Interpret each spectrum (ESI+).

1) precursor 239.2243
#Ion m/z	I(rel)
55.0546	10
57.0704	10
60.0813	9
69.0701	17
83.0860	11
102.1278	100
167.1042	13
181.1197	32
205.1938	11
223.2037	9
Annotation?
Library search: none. Formula: undetermined. By mass alone: 102.1278 C6H16N+, 60.0813 C3H10N+. tR 6.4 min. CE 40.

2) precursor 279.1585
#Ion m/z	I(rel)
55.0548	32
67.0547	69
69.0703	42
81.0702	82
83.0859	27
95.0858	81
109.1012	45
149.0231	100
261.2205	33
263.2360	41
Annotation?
Ion formula probably C16H23O4+. Confidence 0.80. tR 6.4 min. CE 40.
Peak assignments: 55.0548: C4H7+; 67.0547: C5H7+; 69.0703: C5H9+; 81.0702: C6H9+; 83.0859: C6H11+; 95.0858: C7H11+; 109.1012: C8H13+; 149.0231: C8H5O3+

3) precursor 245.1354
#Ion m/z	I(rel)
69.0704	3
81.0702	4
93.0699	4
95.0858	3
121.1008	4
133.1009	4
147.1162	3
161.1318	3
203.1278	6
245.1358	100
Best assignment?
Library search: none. Formula candidates: C10H22NaO5+ 0.16. By mass alone: 133.1009 C10H13+, 121.1008 C9H13+, 95.0858 C7H11+, 93.0699 C7H9+, 81.0702 C6H9+, 69.0704 C5H9+. tR 6.4 min. CE 40.

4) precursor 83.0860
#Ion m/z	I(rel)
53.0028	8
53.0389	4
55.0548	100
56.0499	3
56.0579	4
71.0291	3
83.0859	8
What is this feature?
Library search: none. Formula: undetermined. Neutral losses: C2H4 to 55.0548. By mass alone: 55.0548 C4H7+. The spectrum may be mixed. tR 6.4 min. CE 40.

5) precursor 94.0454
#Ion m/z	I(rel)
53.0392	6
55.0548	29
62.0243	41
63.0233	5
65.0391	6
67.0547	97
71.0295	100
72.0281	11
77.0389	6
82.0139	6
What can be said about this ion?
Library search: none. Formula: undetermined. tR 6.4 min. CE 40.

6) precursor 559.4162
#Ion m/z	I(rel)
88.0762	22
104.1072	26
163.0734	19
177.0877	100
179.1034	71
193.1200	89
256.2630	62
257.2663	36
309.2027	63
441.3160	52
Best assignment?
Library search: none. Formula: undetermined. By mass alone: 104.1072 C5H14NO+, 88.0762 C4H10NO+. Often a marker: 104.1072 (choline); isomers are possible. tR 6.4 min. CE 40.

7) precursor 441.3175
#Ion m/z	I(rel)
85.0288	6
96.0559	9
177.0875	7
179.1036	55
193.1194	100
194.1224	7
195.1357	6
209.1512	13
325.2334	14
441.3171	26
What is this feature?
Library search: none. Formula candidates: C21H41N6O4+ 0.13. By mass alone: 96.0559 C4H6N3+, 85.0288 C4H5O2+. tR 6.4 min. CE 40.

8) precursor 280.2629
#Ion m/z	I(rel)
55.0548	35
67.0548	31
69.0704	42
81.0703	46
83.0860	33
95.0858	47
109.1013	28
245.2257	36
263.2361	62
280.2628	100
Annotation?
The ion is C18H34NO+. Confidence 1.00. tR 6.4 min. CE 40.
Peak assignments: 55.0548: C4H7+; 67.0548: C5H7+; 69.0704: C5H9+; 81.0703: C6H9+; 83.0860: C6H11+; 95.0858: C7H11+; 109.1013: C8H13+; 245.2257: C18H29+ loss of H2O + NH3; 280.2628: C18H34NO+ precursor

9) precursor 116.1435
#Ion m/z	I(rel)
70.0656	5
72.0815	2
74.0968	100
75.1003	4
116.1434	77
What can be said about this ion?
Likely formula C7H17N ([M+H]+, ion C7H18N+). Confidence 0.89. tR 6.4 min. CE 40.
Chance of each structure for C7H17N [M+H]+: Butylisopropylamine, CCCCNC(C)C (0.17); methanidyl(dipropyl)azanium, [CH2-][NH+](CCC)CCC (0.03); none of these (0.80)
Peak assignments: 74.0968: C4H12N+ loss of C3H6; 116.1434: C7H18N+ precursor

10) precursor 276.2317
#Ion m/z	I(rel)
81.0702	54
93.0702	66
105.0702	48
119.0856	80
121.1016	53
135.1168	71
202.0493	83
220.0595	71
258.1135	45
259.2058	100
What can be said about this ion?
Ion formula probably C18H30NO+. Confidence 0.82. tR 6.4 min. CE 40.
Peak assignments: 81.0702: C6H9+; 93.0702: C7H9+; 105.0702: C8H9+; 119.0856: C9H11+; 121.1016: C9H13+; 135.1168: C10H15+; 259.2058: C18H27O+ loss of NH3

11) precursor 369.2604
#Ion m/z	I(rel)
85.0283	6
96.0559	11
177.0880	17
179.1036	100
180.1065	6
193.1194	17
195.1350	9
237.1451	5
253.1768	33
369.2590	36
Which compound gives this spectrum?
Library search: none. Formula candidates: C17H33N6O3+ 0.12. By mass alone: 96.0559 C4H6N3+, 85.0283 C4H5O2+. tR 6.4 min. CE 40.

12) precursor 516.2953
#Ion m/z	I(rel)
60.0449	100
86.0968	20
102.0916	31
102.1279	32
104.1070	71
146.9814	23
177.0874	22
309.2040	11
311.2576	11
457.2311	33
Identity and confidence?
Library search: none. Formula: undetermined. By mass alone: 104.1070 C5H14NO+, 102.1279 C6H16N+, 102.0916 C5H12NO+, 86.0968 C5H12N+, 60.0449 C2H6NO+. Often a marker: 104.1070 (choline), 86.0968 (leucine or isoleucine immonium); isomers are possible. tR 6.4 min. CE 40.

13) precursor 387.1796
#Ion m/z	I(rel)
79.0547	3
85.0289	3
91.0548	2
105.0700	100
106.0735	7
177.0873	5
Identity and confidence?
[M+H]+ of C22H26O6; best candidate, uncertain: Cc1ccc(C2OC3COC(c4ccc(C)cc4)OC3C(C(O)CO)O2)cc1. Confidence 0.59. tR 6.4 min. CE 40.
Chance of each structure for C22H26O6 [M+H]+: Cc1ccc(C2OC3COC(c4ccc(C)cc4)OC3C(C(O)CO)O2)cc1 (0.59); none of these (0.41)
Peak assignments: 105.0700: C8H9+

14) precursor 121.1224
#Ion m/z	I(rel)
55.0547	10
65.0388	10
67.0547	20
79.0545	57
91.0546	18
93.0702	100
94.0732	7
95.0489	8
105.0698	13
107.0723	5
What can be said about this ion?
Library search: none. Formula: undetermined. tR 6.4 min. CE 40.

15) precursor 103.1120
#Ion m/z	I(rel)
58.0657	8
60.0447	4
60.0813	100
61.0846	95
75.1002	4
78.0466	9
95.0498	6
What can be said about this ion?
Ion formula probably C6H15O+. This ion alone may not settle the call. The spectrum may be mixed. tR 6.4 min. CE 40.

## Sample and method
Organism: Homo sapiens
Acquired on: Thermo Q Exactive HF-X Orbitrap
Study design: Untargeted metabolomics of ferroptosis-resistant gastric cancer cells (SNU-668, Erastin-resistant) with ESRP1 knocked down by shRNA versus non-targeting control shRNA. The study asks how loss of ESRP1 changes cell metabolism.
Sample metadata: strain: SNU-668 Erastin-resistant; genotype: non-targeting control shRNA; material: gastric cancer cells; method: positive ion mode; chromatography: Reversed phase; ACQUITY UPLC HSS T3 (100 x 2.1 mm, 1.8 µm)
Study: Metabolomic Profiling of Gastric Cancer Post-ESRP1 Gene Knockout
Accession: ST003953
